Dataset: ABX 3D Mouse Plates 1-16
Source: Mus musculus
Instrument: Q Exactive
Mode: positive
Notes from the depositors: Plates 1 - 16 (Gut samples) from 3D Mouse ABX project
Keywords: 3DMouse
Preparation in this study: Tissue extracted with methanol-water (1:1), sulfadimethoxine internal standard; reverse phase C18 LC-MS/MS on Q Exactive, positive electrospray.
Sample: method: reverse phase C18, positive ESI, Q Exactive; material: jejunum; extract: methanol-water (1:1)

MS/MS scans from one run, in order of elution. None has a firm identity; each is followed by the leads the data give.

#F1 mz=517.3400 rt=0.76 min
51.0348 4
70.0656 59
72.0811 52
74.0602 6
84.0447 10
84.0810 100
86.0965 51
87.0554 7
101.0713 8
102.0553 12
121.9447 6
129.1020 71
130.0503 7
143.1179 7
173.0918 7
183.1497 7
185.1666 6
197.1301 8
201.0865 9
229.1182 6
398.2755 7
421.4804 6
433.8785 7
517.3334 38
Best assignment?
By mass alone: 173.0918 C7H13N2O3+, 143.1179 C7H15N2O+, 130.0503 C5H8NO3+, 102.0553 C4H8NO2+, 101.0713 C4H9N2O+, 87.0554 C3H7N2O+, 86.0965 C5H12N+, 84.0810 C5H10N+, 84.0447 C4H6NO+, 74.0602 C3H8NO+, 72.0811 C4H10N+, 70.0656 C4H8N+. Often a marker: 86.0965 (leucine or isoleucine immonium), 84.0810 (lysine or pipecolate immonium), 70.0656 (proline immonium); isomers are possible.

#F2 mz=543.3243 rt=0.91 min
70.0655 100 C4H8N+
72.0813 24 C4H10N+
84.0446 5 C4H6NO+
84.0810 8 C5H10N+
86.0966 39 C5H12N+
112.0872 5 C5H10N3+
129.1026 5
131.0817 4
133.0607 4 C4H9N2O3+
136.0762 6 C8H10NO+
139.1063 4
140.0683 5
169.1338 50 C9H17N2O+
183.1495 5 C10H19N2O+
197.1284 36 C10H17N2O2+
223.1082 5 C11H15N2O3+
240.1360 4
255.1461 4 C11H19N4O3+
273.1680 4
312.1547 7 C14H22N3O5+
329.1823 21 C14H25N4O5+
533.5106 4
536.1379 4
543.3260 32 precursor
Best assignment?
Likely formula C23H42N8O7 ([M+H]+, ion C23H43N8O7+). Likely class: Polypeptides. This scan alone may not settle the call.

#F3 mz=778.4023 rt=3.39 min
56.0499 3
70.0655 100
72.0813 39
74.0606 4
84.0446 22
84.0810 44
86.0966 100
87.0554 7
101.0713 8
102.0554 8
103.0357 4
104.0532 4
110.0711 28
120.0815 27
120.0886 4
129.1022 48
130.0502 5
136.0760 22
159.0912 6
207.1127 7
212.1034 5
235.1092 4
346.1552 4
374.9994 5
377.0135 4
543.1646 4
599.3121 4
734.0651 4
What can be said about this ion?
By mass alone: 159.0912 C10H11N2+, 136.0760 C8H10NO+, 130.0502 C5H8NO3+, 120.0815 C8H10N+, 110.0711 C5H8N3+, 102.0554 C4H8NO2+, 101.0713 C4H9N2O+, 87.0554 C3H7N2O+, 86.0966 C5H12N+, 84.0810 C5H10N+, 84.0446 C4H6NO+, 72.0813 C4H10N+, 70.0655 C4H8N+. Often a marker: 136.0760 (tyrosine immonium), 120.0815 (phenylalanine immonium), 110.0711 (histidine immonium); isomers are possible.

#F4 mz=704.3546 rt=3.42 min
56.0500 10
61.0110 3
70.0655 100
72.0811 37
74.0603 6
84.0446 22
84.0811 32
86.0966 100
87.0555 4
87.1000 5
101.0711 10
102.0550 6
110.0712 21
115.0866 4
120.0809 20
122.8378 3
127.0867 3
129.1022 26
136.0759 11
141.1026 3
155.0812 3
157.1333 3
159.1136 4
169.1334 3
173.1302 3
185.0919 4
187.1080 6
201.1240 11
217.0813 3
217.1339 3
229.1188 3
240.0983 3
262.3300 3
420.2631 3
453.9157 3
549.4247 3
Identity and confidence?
By mass alone: 136.0759 C8H10NO+, 120.0809 C8H10N+, 110.0712 C5H8N3+, 102.0550 C4H8NO2+, 101.0711 C4H9N2O+, 86.0966 C5H12N+, 84.0811 C5H10N+, 84.0446 C4H6NO+, 74.0603 C3H8NO+, 72.0811 C4H10N+, 70.0655 C4H8N+, 56.0500 C3H6N+. Often a marker: 120.0809 (phenylalanine immonium), 110.0712 (histidine immonium), 86.0966 (leucine or isoleucine immonium); isomers are possible. Formula candidates: C39H50N3O9+ (score 0.09, explains 97%).

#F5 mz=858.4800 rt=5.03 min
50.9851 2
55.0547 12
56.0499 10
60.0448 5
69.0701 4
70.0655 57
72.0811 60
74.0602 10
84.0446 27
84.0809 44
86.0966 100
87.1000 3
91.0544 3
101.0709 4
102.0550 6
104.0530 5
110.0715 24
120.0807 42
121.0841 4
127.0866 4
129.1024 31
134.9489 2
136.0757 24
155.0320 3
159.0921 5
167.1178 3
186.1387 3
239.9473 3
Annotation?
By mass alone: 159.0921 C10H11N2+, 136.0757 C8H10NO+, 120.0807 C8H10N+, 110.0715 C5H8N3+, 102.0550 C4H8NO2+, 86.0966 C5H12N+, 84.0809 C5H10N+, 84.0446 C4H6NO+, 74.0602 C3H8NO+, 72.0811 C4H10N+, 70.0655 C4H8N+, 56.0499 C3H6N+, 55.0547 C4H7+. Often a marker: 136.0757 (tyrosine immonium), 120.0807 (phenylalanine immonium), 110.0715 (histidine immonium); isomers are possible.

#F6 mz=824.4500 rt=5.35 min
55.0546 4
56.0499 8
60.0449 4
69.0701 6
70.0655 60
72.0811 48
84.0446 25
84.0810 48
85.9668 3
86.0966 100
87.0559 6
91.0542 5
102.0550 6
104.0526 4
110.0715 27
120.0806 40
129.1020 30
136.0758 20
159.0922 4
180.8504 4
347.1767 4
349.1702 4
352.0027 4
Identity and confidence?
By mass alone: 136.0758 C8H10NO+, 120.0806 C8H10N+, 110.0715 C5H8N3+, 102.0550 C4H8NO2+, 91.0542 C7H7+, 87.0559 C3H7N2O+, 86.0966 C5H12N+, 84.0810 C5H10N+, 84.0446 C4H6NO+, 72.0811 C4H10N+, 70.0655 C4H8N+, 69.0701 C5H9+, 56.0499 C3H6N+. Often a marker: 136.0758 (tyrosine immonium), 120.0806 (phenylalanine immonium), 110.0715 (histidine immonium); isomers are possible.

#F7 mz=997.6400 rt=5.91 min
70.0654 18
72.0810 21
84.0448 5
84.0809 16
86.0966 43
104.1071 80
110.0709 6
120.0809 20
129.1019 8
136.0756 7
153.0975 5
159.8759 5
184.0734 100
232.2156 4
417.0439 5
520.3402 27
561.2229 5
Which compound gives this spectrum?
By mass alone: 136.0756 C8H10NO+, 120.0809 C8H10N+, 110.0709 C5H8N3+, 104.1071 C5H14NO+, 86.0966 C5H12N+, 84.0809 C5H10N+, 84.0448 C4H6NO+, 72.0810 C4H10N+, 70.0654 C4H8N+. Often a marker: 120.0809 (phenylalanine immonium), 104.1071 (choline), 84.0809 (lysine or pipecolate immonium); isomers are possible.

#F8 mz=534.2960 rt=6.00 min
60.0813 4
75.9815 4
86.0965 100 C5H12N+
104.1070 72 C5H14NO+
108.0540 4
133.9827 5
162.9559 55 C2H5KO4P+
184.0731 17
313.2719 8
475.2202 34
534.2950 18 precursor
What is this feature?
Tentatively the lipid LPC 16:0 (C24H50NO7P, [M+K]+).
